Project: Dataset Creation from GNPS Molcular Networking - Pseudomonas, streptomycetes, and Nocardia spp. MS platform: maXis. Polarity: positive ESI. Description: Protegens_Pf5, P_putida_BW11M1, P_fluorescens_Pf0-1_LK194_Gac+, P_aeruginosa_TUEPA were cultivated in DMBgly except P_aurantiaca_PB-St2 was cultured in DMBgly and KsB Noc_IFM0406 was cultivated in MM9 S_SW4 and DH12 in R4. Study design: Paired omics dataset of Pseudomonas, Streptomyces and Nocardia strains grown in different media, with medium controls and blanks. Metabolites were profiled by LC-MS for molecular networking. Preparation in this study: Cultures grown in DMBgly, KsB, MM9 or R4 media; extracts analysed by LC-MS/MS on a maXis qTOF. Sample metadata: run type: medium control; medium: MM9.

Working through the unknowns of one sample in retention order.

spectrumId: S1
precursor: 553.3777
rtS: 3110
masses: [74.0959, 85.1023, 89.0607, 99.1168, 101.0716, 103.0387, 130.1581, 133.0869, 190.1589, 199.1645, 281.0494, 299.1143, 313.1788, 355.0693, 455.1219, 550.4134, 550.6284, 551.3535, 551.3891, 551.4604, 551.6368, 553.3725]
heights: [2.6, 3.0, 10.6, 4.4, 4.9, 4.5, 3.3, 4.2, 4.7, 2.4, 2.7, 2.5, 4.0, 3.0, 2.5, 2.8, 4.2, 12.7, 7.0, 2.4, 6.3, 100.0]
Fragments with one fitting formula: 103.0387 C4H7O3+, 101.0716 C4H9N2O+, 99.1168 C7H15+, 74.0959 C4H12N+. No confident formula. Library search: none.

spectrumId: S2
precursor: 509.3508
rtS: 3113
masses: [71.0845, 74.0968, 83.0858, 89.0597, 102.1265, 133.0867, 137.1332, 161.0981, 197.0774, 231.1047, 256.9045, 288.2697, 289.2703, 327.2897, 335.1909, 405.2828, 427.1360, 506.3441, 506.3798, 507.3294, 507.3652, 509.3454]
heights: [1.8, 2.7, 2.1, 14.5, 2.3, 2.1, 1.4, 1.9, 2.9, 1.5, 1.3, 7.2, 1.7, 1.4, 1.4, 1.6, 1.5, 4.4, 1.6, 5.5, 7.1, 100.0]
Fragments with one fitting formula: 137.1332 C10H17+, 133.0867 C6H13O3+, 89.0597 C4H9O2+, 83.0858 C6H11+, 74.0968 C4H12N+. Commonly read as 89.0597 (polyethylene glycol unit), though other structures fit. No confident formula. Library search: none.

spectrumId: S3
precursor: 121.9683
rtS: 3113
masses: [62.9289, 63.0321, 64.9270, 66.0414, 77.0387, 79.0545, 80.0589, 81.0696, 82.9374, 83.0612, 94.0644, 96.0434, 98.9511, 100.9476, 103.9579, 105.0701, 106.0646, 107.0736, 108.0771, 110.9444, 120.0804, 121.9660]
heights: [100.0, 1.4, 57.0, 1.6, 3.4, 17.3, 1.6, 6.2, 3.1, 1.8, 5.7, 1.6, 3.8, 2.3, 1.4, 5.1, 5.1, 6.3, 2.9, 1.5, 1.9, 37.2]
No confident formula. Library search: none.

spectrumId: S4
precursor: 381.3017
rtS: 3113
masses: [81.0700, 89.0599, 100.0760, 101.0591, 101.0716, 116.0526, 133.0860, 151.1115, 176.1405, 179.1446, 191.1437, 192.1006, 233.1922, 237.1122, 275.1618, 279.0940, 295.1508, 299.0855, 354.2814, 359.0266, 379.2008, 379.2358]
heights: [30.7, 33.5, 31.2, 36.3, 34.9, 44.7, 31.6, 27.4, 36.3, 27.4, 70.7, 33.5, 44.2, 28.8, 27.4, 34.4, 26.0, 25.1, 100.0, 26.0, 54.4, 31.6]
Fragments with one fitting formula: 133.0860 C6H13O3+, 101.0716 C4H9N2O+, 100.0760 C5H10NO+, 89.0599 C4H9O2+, 81.0700 C6H9+. Commonly read as 133.0860 (polyethylene glycol unit), 89.0599 (polyethylene glycol unit), though other structures fit. No confident formula. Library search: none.

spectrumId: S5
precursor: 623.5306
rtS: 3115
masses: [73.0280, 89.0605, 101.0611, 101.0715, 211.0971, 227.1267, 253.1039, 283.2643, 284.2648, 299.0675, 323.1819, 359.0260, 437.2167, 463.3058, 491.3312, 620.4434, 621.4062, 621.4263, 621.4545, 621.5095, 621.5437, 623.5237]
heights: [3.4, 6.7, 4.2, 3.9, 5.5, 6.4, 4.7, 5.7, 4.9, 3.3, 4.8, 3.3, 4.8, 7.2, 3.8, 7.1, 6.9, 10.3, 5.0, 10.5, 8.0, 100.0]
Tentative composition C38H71O6+.

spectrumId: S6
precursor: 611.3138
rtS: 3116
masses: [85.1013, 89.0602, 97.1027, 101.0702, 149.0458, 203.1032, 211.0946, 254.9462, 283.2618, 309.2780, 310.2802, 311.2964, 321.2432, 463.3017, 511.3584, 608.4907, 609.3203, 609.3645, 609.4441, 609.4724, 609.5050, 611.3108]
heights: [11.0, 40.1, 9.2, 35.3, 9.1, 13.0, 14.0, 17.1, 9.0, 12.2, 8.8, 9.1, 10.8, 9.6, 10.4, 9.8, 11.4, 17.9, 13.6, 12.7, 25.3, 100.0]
Fragments with one fitting formula: 149.0458 C6H5N4O+, 89.0602 C4H9O2+, 85.1013 C6H13+. Commonly read as 89.0602 (polyethylene glycol unit), though other structures fit. No confident formula. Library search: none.

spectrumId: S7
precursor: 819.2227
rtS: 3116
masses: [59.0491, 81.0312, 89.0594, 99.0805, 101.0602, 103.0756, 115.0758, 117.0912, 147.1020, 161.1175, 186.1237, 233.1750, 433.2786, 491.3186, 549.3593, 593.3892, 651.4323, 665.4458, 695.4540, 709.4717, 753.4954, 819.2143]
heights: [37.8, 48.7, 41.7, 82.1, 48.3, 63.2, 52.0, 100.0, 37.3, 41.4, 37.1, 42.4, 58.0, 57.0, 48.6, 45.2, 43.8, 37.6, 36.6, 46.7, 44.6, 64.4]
Fragments with one fitting formula: 117.0912 C6H13O2+, 115.0758 C6H11O2+, 103.0756 C5H11O2+, 101.0602 C5H9O2+, 99.0805 C6H11O+. No confident formula. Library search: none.

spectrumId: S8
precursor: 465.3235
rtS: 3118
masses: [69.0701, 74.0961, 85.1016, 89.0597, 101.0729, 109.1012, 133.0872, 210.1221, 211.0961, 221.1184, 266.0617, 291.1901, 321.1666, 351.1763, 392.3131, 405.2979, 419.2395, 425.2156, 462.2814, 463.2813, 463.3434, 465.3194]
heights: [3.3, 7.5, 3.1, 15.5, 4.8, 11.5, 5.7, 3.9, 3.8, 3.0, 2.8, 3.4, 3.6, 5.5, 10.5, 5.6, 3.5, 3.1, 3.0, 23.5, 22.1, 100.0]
Precursor loses C2H4O2 to 405.2979. Fragments with one fitting formula: 109.1012 C8H13+, 89.0597 C4H9O2+, 85.1016 C6H13+, 74.0961 C4H12N+, 69.0701 C5H9+. Commonly read as 89.0597 (polyethylene glycol unit), though other structures fit. No confident formula. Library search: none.

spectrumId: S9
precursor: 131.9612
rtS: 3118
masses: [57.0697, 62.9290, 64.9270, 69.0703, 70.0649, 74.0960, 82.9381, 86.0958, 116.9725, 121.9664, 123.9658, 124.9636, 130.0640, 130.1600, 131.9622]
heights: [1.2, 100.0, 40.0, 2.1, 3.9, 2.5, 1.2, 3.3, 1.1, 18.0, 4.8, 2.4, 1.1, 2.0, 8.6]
Reads as inorganic or metal-containing ion. Estimated probability 0.80.

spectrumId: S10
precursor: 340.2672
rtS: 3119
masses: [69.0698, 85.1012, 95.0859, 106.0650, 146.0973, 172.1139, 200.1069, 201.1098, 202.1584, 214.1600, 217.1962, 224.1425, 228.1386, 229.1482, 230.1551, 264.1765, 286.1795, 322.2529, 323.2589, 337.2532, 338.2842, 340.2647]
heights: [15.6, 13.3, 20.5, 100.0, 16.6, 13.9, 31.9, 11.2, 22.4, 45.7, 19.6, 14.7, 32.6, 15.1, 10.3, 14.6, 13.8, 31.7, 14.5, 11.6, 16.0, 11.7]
Precursor loses H2O to 322.2529. Assigned ions: 228.1386 C15H18NO+, 214.1600 C15H20N+, 106.0650 C7H8N+. Tentative composition C23H34NO+. Estimated probability 0.80.

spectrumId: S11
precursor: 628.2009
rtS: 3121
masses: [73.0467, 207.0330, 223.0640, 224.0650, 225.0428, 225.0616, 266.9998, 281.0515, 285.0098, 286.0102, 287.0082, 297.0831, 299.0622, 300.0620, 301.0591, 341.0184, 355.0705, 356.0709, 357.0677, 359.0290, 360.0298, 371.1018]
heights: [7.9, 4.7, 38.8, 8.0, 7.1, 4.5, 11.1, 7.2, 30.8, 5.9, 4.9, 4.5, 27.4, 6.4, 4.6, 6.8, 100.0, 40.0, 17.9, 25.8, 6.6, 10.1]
Reads as siloxane background ion. Estimated probability 0.95.

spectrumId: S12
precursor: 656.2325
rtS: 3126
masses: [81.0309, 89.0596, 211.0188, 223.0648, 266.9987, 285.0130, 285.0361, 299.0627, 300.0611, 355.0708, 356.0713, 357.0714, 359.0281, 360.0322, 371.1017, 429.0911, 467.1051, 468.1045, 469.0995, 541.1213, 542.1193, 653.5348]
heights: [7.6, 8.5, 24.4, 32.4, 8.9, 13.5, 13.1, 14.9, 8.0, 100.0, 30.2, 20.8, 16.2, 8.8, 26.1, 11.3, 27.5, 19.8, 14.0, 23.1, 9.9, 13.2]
Reads as siloxane background ion. Estimated probability 0.95.

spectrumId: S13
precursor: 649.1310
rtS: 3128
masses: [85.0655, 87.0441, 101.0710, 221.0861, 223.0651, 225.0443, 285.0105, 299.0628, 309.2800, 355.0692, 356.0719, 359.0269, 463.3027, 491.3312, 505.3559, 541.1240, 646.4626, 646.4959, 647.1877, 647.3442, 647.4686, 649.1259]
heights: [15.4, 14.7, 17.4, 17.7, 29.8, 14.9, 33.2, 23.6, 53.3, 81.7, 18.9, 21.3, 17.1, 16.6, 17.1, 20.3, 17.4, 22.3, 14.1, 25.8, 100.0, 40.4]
Fragments with one fitting formula: 101.0710 C4H9N2O+, 87.0441 C4H7O2+, 85.0655 C5H9O+. No confident formula. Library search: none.

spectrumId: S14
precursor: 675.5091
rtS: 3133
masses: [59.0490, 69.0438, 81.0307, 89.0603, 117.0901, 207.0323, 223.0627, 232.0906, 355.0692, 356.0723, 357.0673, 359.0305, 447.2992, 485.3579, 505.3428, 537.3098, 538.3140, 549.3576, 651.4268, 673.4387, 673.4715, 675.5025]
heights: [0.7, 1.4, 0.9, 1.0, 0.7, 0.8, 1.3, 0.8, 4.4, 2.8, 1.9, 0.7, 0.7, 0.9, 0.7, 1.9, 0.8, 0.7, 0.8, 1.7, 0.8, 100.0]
Fragments with one fitting formula: 89.0603 C4H9O2+, 59.0490 C3H7O+. Commonly read as 89.0603 (polyethylene glycol unit), though other structures fit. No confident formula. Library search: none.

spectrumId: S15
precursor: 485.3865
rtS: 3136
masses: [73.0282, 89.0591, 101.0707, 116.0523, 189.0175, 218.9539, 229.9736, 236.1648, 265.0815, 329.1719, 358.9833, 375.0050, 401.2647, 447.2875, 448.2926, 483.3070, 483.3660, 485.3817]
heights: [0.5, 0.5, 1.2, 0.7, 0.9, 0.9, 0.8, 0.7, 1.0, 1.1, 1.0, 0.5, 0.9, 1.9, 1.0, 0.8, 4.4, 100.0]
Fragments with one fitting formula: 101.0707 C4H9N2O+, 73.0282 C3H5O2+. No confident formula. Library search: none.

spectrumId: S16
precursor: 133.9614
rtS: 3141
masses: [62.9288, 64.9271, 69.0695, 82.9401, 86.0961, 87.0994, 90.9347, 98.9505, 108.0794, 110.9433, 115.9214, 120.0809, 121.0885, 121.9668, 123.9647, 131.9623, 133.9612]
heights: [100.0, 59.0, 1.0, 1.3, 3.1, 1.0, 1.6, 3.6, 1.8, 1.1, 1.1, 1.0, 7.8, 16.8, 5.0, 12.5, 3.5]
Reads as inorganic or metal-containing ion. Estimated probability 0.80.

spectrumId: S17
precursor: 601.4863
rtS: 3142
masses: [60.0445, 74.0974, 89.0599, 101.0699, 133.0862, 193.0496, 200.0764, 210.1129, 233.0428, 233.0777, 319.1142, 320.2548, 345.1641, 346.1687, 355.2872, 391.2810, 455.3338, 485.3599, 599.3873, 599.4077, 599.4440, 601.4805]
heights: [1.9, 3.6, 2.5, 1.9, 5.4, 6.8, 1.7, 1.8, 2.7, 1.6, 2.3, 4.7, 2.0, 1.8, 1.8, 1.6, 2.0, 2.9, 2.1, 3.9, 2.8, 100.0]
Fragments with one fitting formula: 133.0862 C6H13O3+, 89.0599 C4H9O2+, 60.0445 C2H6NO+. Commonly read as 133.0862 (polyethylene glycol unit), 89.0599 (polyethylene glycol unit), though other structures fit. No confident formula. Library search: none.

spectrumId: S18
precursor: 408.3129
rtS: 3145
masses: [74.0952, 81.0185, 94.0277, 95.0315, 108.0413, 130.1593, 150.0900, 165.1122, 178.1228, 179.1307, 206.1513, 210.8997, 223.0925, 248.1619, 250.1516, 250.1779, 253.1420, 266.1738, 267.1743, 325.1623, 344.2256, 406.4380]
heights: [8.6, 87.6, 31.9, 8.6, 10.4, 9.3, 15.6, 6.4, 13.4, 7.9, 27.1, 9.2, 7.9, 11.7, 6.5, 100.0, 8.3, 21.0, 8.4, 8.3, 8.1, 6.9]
Fragments with one fitting formula: 130.1593 C8H20N+. No confident formula. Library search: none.

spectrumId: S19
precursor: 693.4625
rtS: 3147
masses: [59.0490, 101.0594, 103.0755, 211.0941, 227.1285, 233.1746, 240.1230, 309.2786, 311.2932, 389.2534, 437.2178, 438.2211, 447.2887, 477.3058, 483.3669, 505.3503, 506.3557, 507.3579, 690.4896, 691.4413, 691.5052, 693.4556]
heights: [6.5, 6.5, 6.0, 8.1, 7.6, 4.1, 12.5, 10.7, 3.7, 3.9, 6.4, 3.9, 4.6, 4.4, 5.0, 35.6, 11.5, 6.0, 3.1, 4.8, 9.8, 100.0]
Fragments with one fitting formula: 103.0755 C5H11O2+, 59.0490 C3H7O+. No confident formula. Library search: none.

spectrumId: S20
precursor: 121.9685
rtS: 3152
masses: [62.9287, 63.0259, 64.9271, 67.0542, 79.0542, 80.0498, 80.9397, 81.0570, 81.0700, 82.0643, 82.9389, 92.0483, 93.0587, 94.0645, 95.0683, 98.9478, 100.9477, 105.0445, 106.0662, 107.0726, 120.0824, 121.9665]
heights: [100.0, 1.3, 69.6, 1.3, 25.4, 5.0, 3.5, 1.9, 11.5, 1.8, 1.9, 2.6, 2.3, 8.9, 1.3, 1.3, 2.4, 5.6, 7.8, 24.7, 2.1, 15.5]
No confident formula. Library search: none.

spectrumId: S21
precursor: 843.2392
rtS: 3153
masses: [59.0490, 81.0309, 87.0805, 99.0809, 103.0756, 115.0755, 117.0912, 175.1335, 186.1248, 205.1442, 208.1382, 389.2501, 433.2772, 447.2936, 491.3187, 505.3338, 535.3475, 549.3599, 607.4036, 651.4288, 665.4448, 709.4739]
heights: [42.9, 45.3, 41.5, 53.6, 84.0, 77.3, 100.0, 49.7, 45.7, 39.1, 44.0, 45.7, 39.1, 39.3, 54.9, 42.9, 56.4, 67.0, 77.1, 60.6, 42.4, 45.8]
Fragments with one fitting formula: 117.0912 C6H13O2+, 115.0755 C6H11O2+, 103.0756 C5H11O2+, 99.0809 C6H11O+, 59.0490 C3H7O+. No confident formula. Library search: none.

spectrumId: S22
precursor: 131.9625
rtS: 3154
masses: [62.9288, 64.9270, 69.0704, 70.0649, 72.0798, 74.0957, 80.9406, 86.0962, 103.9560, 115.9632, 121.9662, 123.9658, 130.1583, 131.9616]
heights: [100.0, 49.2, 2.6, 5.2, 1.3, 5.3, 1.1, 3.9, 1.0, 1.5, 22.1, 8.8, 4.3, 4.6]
Reads as inorganic or metal-containing ion. Estimated probability 0.80.
